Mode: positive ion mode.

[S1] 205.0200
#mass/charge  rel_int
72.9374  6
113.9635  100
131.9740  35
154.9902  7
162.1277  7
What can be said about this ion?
Reads as inorganic or metal-containing ion. Confidence 0.80. RT = 392 s

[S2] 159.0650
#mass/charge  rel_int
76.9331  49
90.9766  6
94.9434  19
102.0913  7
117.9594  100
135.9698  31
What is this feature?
Reads as inorganic or metal-containing ion. Confidence 0.80. RT = 394 s

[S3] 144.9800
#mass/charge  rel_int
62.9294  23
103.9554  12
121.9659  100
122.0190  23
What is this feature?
Reads as inorganic or metal-containing ion. Confidence 0.80. RT = 395 s

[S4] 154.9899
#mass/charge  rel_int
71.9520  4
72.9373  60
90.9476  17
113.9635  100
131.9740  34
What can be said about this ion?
Reads as inorganic or metal-containing ion. Confidence 0.80. RT = 401 s

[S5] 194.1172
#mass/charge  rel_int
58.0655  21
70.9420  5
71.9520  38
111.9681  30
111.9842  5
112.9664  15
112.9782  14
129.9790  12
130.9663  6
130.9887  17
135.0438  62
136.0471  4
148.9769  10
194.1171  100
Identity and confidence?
C11H16NO2+; most likely C11H16NO2 as [M]+. No structure assigned. RT = 401 s

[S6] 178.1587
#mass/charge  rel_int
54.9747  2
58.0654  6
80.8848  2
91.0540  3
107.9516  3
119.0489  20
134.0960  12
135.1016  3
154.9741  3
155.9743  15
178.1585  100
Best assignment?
Tentative composition C12H20N+. RT = 402 s

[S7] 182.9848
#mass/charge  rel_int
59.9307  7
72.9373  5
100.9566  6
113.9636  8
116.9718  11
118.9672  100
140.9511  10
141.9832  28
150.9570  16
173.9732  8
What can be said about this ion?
Reads as inorganic or metal-containing ion. Confidence 0.80. RT = 405 s

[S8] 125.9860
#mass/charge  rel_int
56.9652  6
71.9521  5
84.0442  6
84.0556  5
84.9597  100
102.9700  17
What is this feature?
Reads as calcium adduct ion (CaC3H4NO2+). Confidence 0.65. RT = 407 s

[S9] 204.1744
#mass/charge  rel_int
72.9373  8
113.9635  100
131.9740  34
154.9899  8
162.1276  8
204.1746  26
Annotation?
Composition C14H22N+; not identified further. Another ion of the same compound would help confirm this. Some main peaks are unassigned, so the spectrum may be mixed. RT = 408 s

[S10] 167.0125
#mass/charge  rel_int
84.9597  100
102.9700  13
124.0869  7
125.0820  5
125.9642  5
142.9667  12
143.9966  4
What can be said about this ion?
Reads as inorganic or metal-containing ion. Confidence 0.80. RT = 412 s

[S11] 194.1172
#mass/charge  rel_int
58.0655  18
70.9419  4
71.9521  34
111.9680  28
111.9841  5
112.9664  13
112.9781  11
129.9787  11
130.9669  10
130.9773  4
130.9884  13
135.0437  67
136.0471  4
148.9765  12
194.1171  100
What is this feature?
C11H16NO2+; most likely C11H16NO2 as [M]+. No structure assigned. RT = 412 s

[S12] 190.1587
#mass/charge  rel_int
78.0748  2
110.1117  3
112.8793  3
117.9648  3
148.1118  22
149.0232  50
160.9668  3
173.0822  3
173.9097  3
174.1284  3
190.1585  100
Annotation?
Tentative composition C13H20N+. A better scan would help confirm this. RT = 414 s

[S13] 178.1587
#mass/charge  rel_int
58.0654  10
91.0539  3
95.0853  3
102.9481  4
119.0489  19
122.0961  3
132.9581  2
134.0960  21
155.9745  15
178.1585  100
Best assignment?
Tentative composition C12H20N+. RT = 414 s

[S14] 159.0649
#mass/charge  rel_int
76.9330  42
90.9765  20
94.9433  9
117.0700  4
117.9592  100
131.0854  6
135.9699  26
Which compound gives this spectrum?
Reads as inorganic or metal-containing ion. Confidence 0.80. RT = 415 s

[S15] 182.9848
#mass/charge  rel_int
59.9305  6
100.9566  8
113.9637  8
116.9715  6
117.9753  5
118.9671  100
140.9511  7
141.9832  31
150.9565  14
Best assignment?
Reads as inorganic or metal-containing ion. Confidence 0.80. RT = 416 s

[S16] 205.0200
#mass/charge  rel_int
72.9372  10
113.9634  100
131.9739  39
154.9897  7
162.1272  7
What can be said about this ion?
Reads as inorganic or metal-containing ion. Confidence 0.80. RT = 417 s

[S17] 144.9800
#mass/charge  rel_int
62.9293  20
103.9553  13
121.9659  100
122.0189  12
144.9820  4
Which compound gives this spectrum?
Reads as inorganic or metal-containing ion. Confidence 0.80. RT = 419 s

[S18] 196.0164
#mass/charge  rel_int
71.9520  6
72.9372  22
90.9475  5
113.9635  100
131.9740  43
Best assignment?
Reads as inorganic or metal-containing ion. Confidence 0.80. RT = 419 s

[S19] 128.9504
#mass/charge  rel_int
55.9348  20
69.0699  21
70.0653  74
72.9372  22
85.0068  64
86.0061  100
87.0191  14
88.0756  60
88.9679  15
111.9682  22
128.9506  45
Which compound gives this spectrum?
Reads as iron adduct ion (FeC2H3NO2+). A better scan would help confirm this. Confidence 0.95. RT = 421 s

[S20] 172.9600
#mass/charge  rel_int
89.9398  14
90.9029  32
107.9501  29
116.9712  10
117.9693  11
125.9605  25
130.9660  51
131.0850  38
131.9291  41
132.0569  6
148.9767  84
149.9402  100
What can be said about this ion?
Reads as inorganic or metal-containing ion. Confidence 0.80. RT = 421 s

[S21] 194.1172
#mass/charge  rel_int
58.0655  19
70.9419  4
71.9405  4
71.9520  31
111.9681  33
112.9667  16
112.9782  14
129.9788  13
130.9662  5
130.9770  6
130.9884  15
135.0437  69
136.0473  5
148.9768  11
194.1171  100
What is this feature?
C11H16NO2+; most likely C11H16NO2 as [M]+. No structure assigned. RT = 422 s

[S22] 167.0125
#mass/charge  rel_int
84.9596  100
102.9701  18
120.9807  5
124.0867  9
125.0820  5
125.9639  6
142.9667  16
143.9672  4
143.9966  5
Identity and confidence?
Reads as inorganic or metal-containing ion. Confidence 0.80. RT = 422 s

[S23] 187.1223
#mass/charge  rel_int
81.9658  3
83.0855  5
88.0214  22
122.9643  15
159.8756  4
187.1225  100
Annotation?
Composition C12H15N2+; not identified further. A better scan would help confirm this. RT = 426 s

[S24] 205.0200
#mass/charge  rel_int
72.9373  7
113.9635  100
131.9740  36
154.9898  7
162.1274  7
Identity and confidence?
Reads as inorganic or metal-containing ion. Confidence 0.80. RT = 428 s

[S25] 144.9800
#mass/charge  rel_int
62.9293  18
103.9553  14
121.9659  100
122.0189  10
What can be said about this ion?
Reads as inorganic or metal-containing ion. Confidence 0.80. RT = 429 s

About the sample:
Species: Rattus
MS platform: Q Exactive
Preparation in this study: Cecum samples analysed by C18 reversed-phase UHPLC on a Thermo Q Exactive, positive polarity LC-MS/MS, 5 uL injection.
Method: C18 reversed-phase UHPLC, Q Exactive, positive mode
Material: cecum
Data set: SEED - Rat Cecum
MassIVE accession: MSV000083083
